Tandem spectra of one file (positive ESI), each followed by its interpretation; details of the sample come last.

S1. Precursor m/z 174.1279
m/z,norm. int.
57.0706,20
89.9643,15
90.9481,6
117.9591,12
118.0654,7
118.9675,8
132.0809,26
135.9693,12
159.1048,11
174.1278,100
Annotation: [M+H]+ of C12H15N; best candidate, uncertain: 2,2,4-Trimethyl-1,2-dihydroquinoline, CC1=CC(C)(C)Nc2ccccc21. tR 0.4 min.
Annotated peaks: 174.1278 precursor | 159.1048 C11H13N+• | 132.0809 C9H10N+ | 118.0654 C8H8N+ | 57.0706 C4H9+
Possible structures for C12H15N [M+H]+ (probability): 60% 2,2,4-Trimethyl-1,2-dihydroquinoline, CC1=CC(C)(C)Nc2ccccc21 | 6% 3-tert-butyl-1H-indole, CC(C)(C)c1c[nH]c2ccccc12 | 4% 2-tert-butyl-3H-indole, CC(C)(C)C1=Nc2ccccc2C1 | 30% something else

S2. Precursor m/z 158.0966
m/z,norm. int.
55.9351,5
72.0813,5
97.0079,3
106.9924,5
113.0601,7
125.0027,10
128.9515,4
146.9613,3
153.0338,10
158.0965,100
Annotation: Ion formula probably C11H12N+. This spectrum alone may not be enough to confirm it. tR 0.4 min.

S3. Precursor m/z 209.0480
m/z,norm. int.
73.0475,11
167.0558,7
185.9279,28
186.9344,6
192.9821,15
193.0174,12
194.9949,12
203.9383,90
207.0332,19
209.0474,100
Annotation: Reads as inorganic or metal-containing ion. This scan alone may not settle the call. tR 0.4 min.

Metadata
Organism: Synechococcus sp. PCC 7502
Mass spectrometer: Q Exactive HF
Preparation in this study: Shaking flask cultures centrifuged; supernatant extracted by SPE, cell pellet extracted with 80% methanol; Q Exactive HF non-targeted LC-MS/MS.
Material: culture supernatant
Setting: shaking flask culture
Extract: solid phase extraction
Study: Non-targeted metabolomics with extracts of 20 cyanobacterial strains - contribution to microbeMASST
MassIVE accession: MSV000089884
